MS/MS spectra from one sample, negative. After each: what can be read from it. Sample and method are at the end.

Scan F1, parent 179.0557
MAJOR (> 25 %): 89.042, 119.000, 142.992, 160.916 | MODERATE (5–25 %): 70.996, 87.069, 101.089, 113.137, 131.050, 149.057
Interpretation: Ion formula C6H11O6-; adduct and structure open. This ion alone may not settle the call. Much of the strong signal is not assigned to this ion. Elutes at 8.6 min. Collision energy 35.

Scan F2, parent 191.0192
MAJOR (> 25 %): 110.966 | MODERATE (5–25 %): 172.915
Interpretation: Likely inorganic or metal-containing ion. Elutes at 9.4 min. Collision energy 35.

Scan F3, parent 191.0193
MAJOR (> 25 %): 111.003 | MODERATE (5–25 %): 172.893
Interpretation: Best ion formula, uncertain: C6H7O7-. This scan alone may not settle the call. Much of the strong signal is not assigned to this ion. Elutes at 9.1 min. Collision energy 35.

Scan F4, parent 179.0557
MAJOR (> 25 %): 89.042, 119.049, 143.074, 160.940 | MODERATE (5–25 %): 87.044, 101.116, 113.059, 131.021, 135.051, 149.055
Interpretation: Ion formula C6H11O6-; adduct and structure open. This ion alone may not settle the call. Much of the strong signal is not assigned to this ion. Elutes at 8.7 min. Collision energy 35.

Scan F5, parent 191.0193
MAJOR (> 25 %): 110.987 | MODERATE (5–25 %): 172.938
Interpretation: Likely inorganic or metal-containing ion. Elutes at 9.1 min. Collision energy 35.

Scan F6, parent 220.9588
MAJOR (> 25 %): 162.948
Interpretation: Ion formula C8H5Cl2O3-; adduct and structure open. The selected precursor is its M+2 isotope peak. Elutes at 8.6 min. Collision energy 35.

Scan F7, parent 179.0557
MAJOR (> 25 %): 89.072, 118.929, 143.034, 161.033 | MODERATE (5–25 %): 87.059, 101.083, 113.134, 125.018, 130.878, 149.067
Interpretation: Ion formula C6H11O6-; adduct and structure open. This ion alone may not settle the call. Much of the strong signal is not assigned to this ion. Elutes at 8.6 min. Collision energy 35.

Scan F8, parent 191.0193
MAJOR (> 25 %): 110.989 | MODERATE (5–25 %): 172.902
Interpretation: Ion formula C6H7O7-; adduct and structure open. This scan alone may not settle the call. Much of the strong signal is not assigned to this ion. Elutes at 8.7 min. Collision energy 35.

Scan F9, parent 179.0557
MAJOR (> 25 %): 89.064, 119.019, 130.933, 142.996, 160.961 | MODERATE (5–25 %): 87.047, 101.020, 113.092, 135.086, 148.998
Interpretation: Best ion formula, uncertain: C6H11O6-. This ion alone may not settle the call. Much of the strong signal is not assigned to this ion. Elutes at 8.5 min. Collision energy 35.

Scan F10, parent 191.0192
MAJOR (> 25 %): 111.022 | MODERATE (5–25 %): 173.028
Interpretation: Best ion formula, uncertain: C6H7O7-. This scan alone may not settle the call. Much of the strong signal is not assigned to this ion. Elutes at 8.9 min. Collision energy 35.

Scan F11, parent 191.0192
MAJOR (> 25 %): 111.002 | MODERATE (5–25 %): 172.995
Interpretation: Best ion formula, uncertain: C6H7O7-. This scan alone may not settle the call. Much of the strong signal is not assigned to this ion. Elutes at 9.2 min. Collision energy 35.

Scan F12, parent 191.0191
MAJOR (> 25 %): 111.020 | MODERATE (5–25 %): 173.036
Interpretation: Best ion formula, uncertain: C6H7O7-. This scan alone may not settle the call. Much of the strong signal is not assigned to this ion. Elutes at 9.3 min. Collision energy 35.

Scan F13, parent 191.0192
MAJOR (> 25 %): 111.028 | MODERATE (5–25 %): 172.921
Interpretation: Best ion formula, uncertain: C6H7O7-. This scan alone may not settle the call. Much of the strong signal is not assigned to this ion. Elutes at 8.8 min. Collision energy 35.

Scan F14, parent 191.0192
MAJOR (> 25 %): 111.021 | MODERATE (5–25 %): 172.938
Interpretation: Best ion formula, uncertain: C6H7O7-. This scan alone may not settle the call. Much of the strong signal is not assigned to this ion. Elutes at 9.3 min. Collision energy 35.

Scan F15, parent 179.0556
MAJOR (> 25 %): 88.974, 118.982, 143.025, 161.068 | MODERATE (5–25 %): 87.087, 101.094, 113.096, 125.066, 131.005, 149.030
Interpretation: Best ion formula, uncertain: C6H11O6-. This ion alone may not settle the call. Much of the strong signal is not assigned to this ion. Elutes at 8.8 min. Collision energy 35.

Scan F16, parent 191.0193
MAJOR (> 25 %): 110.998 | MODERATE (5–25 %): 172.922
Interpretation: Best ion formula, uncertain: C6H7O7-. This scan alone may not settle the call. Much of the strong signal is not assigned to this ion. Elutes at 8.9 min. Collision energy 35.

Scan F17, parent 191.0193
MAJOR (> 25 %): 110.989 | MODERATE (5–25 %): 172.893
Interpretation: Ion formula C6H7O7-; adduct and structure open. This scan alone may not settle the call. Much of the strong signal is not assigned to this ion. Elutes at 8.9 min. Collision energy 35.

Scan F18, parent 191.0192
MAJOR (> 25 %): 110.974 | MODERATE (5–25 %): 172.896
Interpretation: Likely inorganic or metal-containing ion. Elutes at 8.8 min. Collision energy 35.

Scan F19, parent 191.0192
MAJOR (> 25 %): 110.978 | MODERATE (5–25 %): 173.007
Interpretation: Ion formula C6H7O7-; adduct and structure open. This scan alone may not settle the call. Much of the strong signal is not assigned to this ion. Elutes at 9.4 min. Collision energy 35.

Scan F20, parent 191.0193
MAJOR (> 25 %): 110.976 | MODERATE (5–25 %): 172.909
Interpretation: Best ion formula, uncertain: C6H7O7-. This scan alone may not settle the call. Much of the strong signal is not assigned to this ion. Elutes at 9.1 min. Collision energy 35.

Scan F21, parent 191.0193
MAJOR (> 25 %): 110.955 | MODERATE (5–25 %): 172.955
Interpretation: Likely inorganic or metal-containing ion. Elutes at 9.0 min. Collision energy 35.

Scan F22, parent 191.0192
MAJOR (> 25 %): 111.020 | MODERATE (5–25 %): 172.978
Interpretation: Best ion formula, uncertain: C6H7O7-. This scan alone may not settle the call. Much of the strong signal is not assigned to this ion. Elutes at 9.4 min. Collision energy 35.

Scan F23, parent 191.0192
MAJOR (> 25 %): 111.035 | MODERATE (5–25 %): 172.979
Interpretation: Best ion formula, uncertain: C6H7O7-. This scan alone may not settle the call. Much of the strong signal is not assigned to this ion. Elutes at 9.3 min. Collision energy 35.

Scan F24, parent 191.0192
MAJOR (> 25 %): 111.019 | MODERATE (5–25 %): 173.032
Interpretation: Best ion formula, uncertain: C6H7O7-. This scan alone may not settle the call. Much of the strong signal is not assigned to this ion. Elutes at 9.0 min. Collision energy 35.

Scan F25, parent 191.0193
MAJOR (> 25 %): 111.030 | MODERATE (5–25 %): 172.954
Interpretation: Best ion formula, uncertain: C6H7O7-. This scan alone may not settle the call. Elutes at 9.0 min. Collision energy 35.

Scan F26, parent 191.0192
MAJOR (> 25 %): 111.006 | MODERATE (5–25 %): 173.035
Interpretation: Tentatively Citric acid, O=C(O)CC(O)(CC(=O)O)C(=O)O (C6H8O7, [M-H]-). Much of the strong signal is not assigned to this ion. Elutes at 9.5 min. Collision energy 35.

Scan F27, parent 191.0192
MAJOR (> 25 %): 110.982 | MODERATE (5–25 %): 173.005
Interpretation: Best ion formula, uncertain: C6H7O7-. This scan alone may not settle the call. Much of the strong signal is not assigned to this ion. Elutes at 9.2 min. Collision energy 35.

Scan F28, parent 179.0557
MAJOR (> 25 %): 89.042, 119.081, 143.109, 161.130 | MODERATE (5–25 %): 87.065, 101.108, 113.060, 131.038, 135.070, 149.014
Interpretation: Best ion formula, uncertain: C6H11O6-. This ion alone may not settle the call. Much of the strong signal is not assigned to this ion. Elutes at 8.6 min. Collision energy 35.

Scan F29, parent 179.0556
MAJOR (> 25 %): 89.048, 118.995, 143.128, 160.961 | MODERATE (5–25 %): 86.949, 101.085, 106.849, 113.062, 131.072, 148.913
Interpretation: Best ion formula, uncertain: C6H11O6-. This ion alone may not settle the call. Much of the strong signal is not assigned to this ion. Elutes at 8.7 min. Collision energy 35.

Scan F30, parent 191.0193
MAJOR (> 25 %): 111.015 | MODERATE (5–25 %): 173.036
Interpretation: Best ion formula, uncertain: C6H7O7-. This scan alone may not settle the call. Much of the strong signal is not assigned to this ion. Elutes at 8.7 min. Collision energy 35.

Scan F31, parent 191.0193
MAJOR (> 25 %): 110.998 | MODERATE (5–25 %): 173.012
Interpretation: Best ion formula, uncertain: C6H7O7-. This scan alone may not settle the call. Much of the strong signal is not assigned to this ion. Elutes at 9.1 min. Collision energy 35.

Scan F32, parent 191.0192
MAJOR (> 25 %): 110.992 [CH3O6-] | MODERATE (5–25 %): 172.988
Interpretation: Ion formula C6H7O7-; adduct and structure open. This scan alone may not settle the call. Elutes at 8.8 min. Collision energy 35.
Ranked candidates for C6H8O7 [M-H]-: Citric acid, O=C(O)CC(O)(CC(=O)O)C(=O)O (0.26); Glucaro-1,4-lactone, O=C1OC(C(O)C(=O)O)C(O)C1O (0.04); something else (0.70)

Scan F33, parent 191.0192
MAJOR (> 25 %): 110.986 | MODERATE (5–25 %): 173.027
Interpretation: Ion formula C6H7O7-; adduct and structure open. This scan alone may not settle the call. Much of the strong signal is not assigned to this ion. Elutes at 8.8 min. Collision energy 35.

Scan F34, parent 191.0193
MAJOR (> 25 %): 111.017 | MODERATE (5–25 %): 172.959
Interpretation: Likely inorganic or metal-containing ion. This scan alone may not settle the call. Elutes at 9.2 min. Collision energy 35.

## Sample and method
Listed for the study as a whole: Jatropha curcas, blank sample
Acquired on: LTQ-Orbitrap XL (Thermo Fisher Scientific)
Sample metadata: dev stage: stage 3; tissue: fruit; isolate: KDRI2022_SE15_JC0003; organism: Jatropha curcas
Project: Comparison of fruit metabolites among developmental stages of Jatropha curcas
